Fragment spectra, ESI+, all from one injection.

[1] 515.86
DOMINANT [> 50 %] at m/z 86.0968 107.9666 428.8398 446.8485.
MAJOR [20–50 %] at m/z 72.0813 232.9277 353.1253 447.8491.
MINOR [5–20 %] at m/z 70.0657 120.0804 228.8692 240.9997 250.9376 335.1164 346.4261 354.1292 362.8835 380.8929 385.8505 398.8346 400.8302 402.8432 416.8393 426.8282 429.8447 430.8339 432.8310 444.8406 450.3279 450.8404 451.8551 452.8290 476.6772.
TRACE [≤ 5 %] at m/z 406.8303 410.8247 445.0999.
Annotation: Likely inorganic or metal-containing ion. Retention 593 s.

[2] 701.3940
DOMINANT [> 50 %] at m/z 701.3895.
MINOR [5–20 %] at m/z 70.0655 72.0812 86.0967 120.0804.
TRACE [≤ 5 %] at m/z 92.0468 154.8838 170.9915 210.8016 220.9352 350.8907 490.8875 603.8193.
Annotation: Small ions: 120.0804 C8H10N+, 86.0967 C5H12N+, 72.0812 C4H10N+, 70.0655 C4H8N+. Commonly read as 120.0804 (phenylalanine immonium), 86.0967 (leucine or isoleucine immonium), 70.0655 (proline immonium), though other structures fit. Formula: undetermined. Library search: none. Retention 598 s.

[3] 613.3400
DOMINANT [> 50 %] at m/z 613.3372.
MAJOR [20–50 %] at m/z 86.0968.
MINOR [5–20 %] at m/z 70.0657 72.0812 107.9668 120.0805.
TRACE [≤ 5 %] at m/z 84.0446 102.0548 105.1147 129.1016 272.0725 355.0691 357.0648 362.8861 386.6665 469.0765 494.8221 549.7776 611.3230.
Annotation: Small ions: 120.0805 C8H10N+, 102.0548 C4H8NO2+, 86.0968 C5H12N+, 84.0446 C4H6NO+, 72.0812 C4H10N+, 70.0657 C4H8N+. Commonly read as 120.0805 (phenylalanine immonium), 86.0968 (leucine or isoleucine immonium), 70.0657 (proline immonium), though other structures fit. Formula: undetermined. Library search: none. Retention 598 s.

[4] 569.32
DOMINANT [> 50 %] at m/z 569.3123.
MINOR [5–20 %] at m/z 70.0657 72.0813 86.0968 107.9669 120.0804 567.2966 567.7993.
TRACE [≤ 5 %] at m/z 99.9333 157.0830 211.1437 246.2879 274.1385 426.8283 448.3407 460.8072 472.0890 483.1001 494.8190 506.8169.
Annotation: Small ions: 120.0804 C8H10N+, 86.0968 C5H12N+, 72.0813 C4H10N+, 70.0657 C4H8N+. Commonly read as 120.0804 (phenylalanine immonium), 86.0968 (leucine or isoleucine immonium), 70.0657 (proline immonium), though other structures fit. Formula: undetermined. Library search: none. Retention 598 s.

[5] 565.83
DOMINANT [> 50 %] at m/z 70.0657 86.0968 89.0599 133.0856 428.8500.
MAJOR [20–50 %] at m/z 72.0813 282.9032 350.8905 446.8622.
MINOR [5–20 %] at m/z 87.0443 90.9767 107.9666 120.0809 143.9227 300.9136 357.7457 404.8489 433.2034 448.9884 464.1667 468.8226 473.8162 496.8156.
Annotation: Likely inorganic or metal-containing ion. A better scan would help confirm this. Retention 600 s.

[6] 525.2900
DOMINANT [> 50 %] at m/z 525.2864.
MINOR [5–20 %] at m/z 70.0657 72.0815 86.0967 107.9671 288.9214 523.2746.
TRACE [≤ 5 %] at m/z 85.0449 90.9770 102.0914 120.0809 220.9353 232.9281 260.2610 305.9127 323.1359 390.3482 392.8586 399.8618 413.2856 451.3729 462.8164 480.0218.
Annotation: Small ions: 120.0809 C8H10N+, 86.0967 C5H12N+, 72.0815 C4H10N+, 70.0657 C4H8N+. Commonly read as 120.0809 (phenylalanine immonium), 86.0967 (leucine or isoleucine immonium), 70.0657 (proline immonium), though other structures fit. Formula: undetermined. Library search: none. Retention 601 s.

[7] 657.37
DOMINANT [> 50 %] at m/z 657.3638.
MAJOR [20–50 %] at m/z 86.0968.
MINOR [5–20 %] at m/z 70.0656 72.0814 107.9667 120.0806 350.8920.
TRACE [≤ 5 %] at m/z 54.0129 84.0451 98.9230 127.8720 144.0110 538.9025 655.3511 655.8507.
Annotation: Small ions: 120.0806 C8H10N+, 86.0968 C5H12N+, 84.0451 C4H6NO+, 72.0814 C4H10N+, 70.0656 C4H8N+. Commonly read as 120.0806 (phenylalanine immonium), 86.0968 (leucine or isoleucine immonium), 70.0656 (proline immonium), though other structures fit. Formula: undetermined. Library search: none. Retention 602 s.

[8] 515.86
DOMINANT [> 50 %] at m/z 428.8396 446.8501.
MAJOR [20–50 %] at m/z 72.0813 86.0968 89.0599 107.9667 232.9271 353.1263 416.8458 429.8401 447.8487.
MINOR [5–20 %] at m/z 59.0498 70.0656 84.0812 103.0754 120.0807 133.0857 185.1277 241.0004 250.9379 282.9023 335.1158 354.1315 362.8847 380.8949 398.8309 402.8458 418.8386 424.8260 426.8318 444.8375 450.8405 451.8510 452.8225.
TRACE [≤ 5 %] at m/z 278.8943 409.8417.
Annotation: Likely inorganic or metal-containing ion. Retention 602 s.

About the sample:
Organism or sample type: Nostoc punctiforme
MS platform: Q Exactive
Preparation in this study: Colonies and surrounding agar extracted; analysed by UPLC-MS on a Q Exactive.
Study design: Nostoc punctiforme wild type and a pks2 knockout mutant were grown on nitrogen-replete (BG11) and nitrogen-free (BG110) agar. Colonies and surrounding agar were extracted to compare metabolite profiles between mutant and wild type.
This injection: strain: ATCC 29133 (PCC 73102); genotype: pks2 knockout; extract: colony and surrounding agar
Study: Nostoc punctiforme ATCC 29133
